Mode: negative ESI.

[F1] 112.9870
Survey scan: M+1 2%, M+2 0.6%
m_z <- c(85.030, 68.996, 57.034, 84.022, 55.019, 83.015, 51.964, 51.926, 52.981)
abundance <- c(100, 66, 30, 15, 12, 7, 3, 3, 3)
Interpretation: Unassigned. Retention 621 s. Energy setting: 53.

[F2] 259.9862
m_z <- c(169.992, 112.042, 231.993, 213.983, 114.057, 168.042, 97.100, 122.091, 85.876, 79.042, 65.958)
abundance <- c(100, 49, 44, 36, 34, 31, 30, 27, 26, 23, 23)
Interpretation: Precursor loses CO to 231.993, CH2O2 to 213.983. Retention 612 s. Energy setting: 53.

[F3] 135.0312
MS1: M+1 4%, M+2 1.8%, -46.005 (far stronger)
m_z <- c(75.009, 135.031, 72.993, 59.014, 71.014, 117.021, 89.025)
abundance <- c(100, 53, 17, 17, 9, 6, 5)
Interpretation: No confident match or formula. Retention 611 s. Energy setting: 53.

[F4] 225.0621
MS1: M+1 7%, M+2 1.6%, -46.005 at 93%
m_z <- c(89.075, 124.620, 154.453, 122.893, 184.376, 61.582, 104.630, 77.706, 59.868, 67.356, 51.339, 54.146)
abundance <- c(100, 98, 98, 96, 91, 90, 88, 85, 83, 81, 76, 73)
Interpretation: Best ion formula, uncertain: C8H9N4O4-. This ion alone may not settle the call. Much of the strong signal is not assigned to this ion. Retention 621 s. Energy setting: 53.

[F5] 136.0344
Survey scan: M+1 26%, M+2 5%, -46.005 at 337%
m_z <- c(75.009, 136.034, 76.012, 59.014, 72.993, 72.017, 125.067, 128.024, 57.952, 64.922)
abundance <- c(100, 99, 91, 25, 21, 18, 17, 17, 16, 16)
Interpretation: Unassigned. Retention 618 s. Energy setting: 53.

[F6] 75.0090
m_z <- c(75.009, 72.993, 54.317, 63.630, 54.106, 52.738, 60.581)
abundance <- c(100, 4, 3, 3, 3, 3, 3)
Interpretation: Composition C2H3O3-; not identified further. This scan alone may not settle the call. Retention 618 s. Energy setting: 53.

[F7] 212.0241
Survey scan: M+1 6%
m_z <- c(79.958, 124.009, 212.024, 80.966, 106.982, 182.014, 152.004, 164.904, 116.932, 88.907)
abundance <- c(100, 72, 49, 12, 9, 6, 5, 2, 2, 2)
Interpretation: Reads as calcium adduct ion (CaC7H10NO4-). Retention 611 s. Energy setting: 53.

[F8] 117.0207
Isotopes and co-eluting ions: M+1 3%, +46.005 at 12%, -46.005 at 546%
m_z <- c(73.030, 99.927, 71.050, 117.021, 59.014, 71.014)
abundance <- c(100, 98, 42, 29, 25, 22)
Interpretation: Unassigned. Retention 618 s. Energy setting: 53.

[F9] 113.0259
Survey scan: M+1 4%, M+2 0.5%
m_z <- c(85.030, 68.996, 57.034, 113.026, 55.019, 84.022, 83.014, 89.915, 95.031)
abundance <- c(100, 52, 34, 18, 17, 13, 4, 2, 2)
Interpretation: No confident match or formula. Retention 618 s. Energy setting: 53.

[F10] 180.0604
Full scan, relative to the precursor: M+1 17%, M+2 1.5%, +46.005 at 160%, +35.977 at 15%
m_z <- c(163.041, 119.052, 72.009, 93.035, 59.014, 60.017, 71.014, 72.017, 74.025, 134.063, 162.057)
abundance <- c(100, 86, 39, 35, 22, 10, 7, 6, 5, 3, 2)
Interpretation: Best ion formula, uncertain: C7H7N4O2-. What was isolated is the M+1 isotope of that ion. Retention 608 s. Energy setting: 53.

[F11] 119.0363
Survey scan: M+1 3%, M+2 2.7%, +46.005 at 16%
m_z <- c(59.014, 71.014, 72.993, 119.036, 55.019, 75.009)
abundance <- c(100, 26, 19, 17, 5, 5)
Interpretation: Best ion formula, uncertain: C5H3N4-. This ion alone may not settle the call. Much of the strong signal is not assigned to this ion. Retention 618 s. Energy setting: 53.

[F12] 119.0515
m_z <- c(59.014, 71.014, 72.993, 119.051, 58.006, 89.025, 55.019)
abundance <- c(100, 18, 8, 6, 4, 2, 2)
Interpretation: Best ion formula, uncertain: C8H7O-. Much of the strong signal is not assigned to this ion. The spectrum may be mixed. Retention 606 s. Energy setting: 53.

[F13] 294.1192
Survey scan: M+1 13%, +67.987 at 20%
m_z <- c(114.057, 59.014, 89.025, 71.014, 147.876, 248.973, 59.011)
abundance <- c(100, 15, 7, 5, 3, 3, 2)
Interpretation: Best ion formula, uncertain: C11H20NO8-. This scan alone may not settle the call. Retention 611 s. Energy setting: 53.
Peak assignments: m/z 59.014 C2H3O2- | m/z 71.014 C3H3O2- | m/z 89.025 C3H5O3- | m/z 114.057 C5H8NO2- (loss of C6H12O6)
Chance of each structure for C9H17NO6 [M+CH3COO]-: CCC(=O)NC1C(O)OC(CO)C(O)C1O, p=0.28 | something else, p=0.72

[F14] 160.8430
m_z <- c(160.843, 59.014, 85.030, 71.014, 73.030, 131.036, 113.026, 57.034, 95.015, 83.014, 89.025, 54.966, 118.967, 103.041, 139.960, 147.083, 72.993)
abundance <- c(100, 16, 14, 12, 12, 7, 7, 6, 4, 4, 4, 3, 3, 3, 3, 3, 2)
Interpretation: Unknown. The spectrum may be mixed. Retention 618 s. Energy setting: 53.

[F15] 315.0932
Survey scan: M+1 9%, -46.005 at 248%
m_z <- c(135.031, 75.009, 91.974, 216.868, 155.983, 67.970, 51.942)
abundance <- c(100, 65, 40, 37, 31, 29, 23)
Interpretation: Best ion formula, uncertain: C10H19O11-. This ion alone may not settle the call. Retention 615 s. Energy setting: 53.
Peak assignments: m/z 75.009 C2H3O3- | m/z 135.031 C4H7O5- (loss of C6H12O6)

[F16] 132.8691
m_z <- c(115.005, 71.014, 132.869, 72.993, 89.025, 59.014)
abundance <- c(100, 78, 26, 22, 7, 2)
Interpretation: Unassigned. The spectrum may be mixed. Retention 618 s. Energy setting: 53.

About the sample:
Organism or sample type: Rattus norvegicus
Instrument: Thermo Q Exactive Orbitrap
This injection: treatment: fluoxetine; material: serum; time: 3 weeks treatment; dose: 15 mg/kg/day; health: chronic social isolation (depression model); group: Chronic social isolation
Project: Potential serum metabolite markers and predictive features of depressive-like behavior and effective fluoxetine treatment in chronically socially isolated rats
